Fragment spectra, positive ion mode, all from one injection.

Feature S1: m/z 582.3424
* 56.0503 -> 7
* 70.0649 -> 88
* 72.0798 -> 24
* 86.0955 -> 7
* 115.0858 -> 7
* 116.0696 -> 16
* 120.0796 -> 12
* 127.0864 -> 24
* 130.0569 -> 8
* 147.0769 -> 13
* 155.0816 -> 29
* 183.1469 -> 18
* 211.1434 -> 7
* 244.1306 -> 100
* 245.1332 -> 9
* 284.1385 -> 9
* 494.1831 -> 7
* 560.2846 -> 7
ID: By mass alone: 155.0816 C7H11N2O2+, 147.0769 C5H11N2O3+, 127.0864 C6H11N2O+, 70.0649 C4H8N+. No confident formula. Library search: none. Retention time: 10.7 min.

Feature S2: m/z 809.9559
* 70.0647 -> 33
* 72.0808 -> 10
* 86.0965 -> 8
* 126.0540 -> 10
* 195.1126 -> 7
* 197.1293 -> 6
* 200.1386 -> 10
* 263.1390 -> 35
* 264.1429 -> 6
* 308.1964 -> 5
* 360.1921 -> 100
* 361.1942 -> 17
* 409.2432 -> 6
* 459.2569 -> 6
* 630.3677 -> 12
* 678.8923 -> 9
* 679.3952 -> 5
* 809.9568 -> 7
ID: By mass alone: 86.0965 C5H12N+, 72.0808 C4H10N+, 70.0647 C4H8N+. No confident formula. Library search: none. Retention time: 10.7 min.

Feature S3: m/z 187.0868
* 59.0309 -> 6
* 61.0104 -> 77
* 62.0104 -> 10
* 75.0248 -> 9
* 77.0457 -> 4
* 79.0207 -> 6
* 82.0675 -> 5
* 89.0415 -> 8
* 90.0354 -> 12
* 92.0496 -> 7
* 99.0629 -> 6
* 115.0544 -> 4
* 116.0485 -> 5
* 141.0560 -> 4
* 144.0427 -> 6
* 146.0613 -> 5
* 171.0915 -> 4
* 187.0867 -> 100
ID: Ion formula probably C11H11N2O+. This scan alone may not settle the call. Retention time: 10.7 min.

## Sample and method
Species: Pseudomonas aeruginosa
Acquired on: timsTOF Pro
Run details: method: reversed-phase C18 LC-MS, ESI positive, timsTOF Pro; material: bacterial cell pellet; time: grown to OD600 about 2; extract: methanol; medium: LB medium; strain: isolate CH4681
Data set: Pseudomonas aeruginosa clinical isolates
